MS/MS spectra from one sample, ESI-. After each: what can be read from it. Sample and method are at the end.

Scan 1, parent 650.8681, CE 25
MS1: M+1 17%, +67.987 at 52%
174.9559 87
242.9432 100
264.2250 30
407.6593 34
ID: Likely inorganic or metal-containing ion. Estimated probability 0.65. Observed at 4.3 min.

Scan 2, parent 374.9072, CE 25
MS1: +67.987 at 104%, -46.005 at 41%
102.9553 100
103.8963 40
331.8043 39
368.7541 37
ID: Likely inorganic or metal-containing ion. Estimated probability 0.65. Observed at 4.3 min.

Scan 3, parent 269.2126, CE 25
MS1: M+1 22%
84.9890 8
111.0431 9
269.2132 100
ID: Best ion formula, uncertain: C16H29O3-. A better scan would help confirm this. Observed at 4.3 min.

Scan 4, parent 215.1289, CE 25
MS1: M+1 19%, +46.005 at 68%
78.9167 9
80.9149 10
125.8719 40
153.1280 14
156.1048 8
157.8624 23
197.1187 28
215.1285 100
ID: Ion C11H19O4-, likely [M-H]- of C11H20O4; structure open. Observed at 4.3 min.

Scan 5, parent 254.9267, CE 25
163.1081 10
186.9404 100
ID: Likely inorganic or metal-containing ion. A better scan would help confirm this. Estimated probability 0.78. The spectrum may be mixed. Observed at 4.3 min.

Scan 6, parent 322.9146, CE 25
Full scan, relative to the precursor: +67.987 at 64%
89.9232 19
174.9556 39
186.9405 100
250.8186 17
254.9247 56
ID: Likely salt cluster ion: C2H6O7F3Na2K2-. A better scan would help confirm this. Estimated probability 0.95. Observed at 4.3 min.

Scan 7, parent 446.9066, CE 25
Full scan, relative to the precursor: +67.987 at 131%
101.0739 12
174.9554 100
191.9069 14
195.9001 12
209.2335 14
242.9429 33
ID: Likely inorganic or metal-containing ion. Estimated probability 0.65. Observed at 4.3 min.

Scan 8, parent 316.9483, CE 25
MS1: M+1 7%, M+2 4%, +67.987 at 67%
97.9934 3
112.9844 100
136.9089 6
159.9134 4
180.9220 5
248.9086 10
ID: Likely inorganic or metal-containing ion. Estimated probability 0.80. Observed at 4.3 min.

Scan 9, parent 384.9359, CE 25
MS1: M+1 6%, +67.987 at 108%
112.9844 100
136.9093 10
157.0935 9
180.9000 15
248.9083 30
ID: Likely inorganic or metal-containing ion. Estimated probability 0.65. Observed at 4.3 min.

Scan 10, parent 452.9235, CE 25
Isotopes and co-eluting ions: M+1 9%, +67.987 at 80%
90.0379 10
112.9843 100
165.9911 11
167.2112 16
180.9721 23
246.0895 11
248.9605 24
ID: Likely inorganic or metal-containing ion. Estimated probability 0.80. Observed at 4.3 min.

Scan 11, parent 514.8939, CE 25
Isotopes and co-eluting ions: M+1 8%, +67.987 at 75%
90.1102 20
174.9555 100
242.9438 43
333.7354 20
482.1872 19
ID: Likely inorganic or metal-containing ion. Estimated probability 0.65. Observed at 4.3 min.

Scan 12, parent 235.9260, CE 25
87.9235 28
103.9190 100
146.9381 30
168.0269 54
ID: Likely inorganic or metal-containing ion. Estimated probability 0.80. Observed at 4.4 min.

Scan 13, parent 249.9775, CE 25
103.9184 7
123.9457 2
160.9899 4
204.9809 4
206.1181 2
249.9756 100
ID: Likely inorganic or metal-containing ion. Estimated probability 0.65. Observed at 4.4 min.

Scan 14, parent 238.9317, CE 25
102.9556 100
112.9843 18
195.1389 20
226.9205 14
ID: Likely inorganic or metal-containing ion. A better scan would help confirm this. Estimated probability 0.78. The spectrum may be mixed. Observed at 4.4 min.

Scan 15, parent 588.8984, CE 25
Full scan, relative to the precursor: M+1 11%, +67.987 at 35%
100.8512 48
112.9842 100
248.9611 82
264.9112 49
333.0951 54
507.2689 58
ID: Likely inorganic or metal-containing ion. Estimated probability 0.65. Observed at 4.4 min.

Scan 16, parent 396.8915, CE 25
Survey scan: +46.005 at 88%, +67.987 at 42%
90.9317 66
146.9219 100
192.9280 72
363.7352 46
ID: Likely inorganic or metal-containing ion. A better scan would help confirm this. Estimated probability 0.78. Observed at 4.4 min.

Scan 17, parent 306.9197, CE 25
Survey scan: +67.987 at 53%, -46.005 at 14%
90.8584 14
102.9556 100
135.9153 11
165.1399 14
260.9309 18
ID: Likely inorganic or metal-containing ion. Estimated probability 0.65. Observed at 4.4 min.

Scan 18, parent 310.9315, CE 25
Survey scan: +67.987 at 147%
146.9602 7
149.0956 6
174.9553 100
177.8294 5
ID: Likely inorganic or metal-containing ion. Estimated probability 0.65. Observed at 4.4 min.

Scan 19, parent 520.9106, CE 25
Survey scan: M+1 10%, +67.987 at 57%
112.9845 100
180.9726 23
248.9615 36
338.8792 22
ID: Likely inorganic or metal-containing ion. Estimated probability 0.80. Observed at 4.4 min.

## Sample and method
MS platform: Thermo Q Exactive Orbitrap
Study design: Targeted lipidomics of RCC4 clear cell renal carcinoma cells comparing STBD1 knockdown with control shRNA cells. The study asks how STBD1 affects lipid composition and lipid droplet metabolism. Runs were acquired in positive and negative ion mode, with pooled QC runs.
Method: negative ion mode
Run type: pooled QC
Run details: chromatography: Reversed phase; ACQUITY UPLC CSH C18 (150 x 2.1mm,1.7um); material: Renal cancer cells (RCC4)
Title: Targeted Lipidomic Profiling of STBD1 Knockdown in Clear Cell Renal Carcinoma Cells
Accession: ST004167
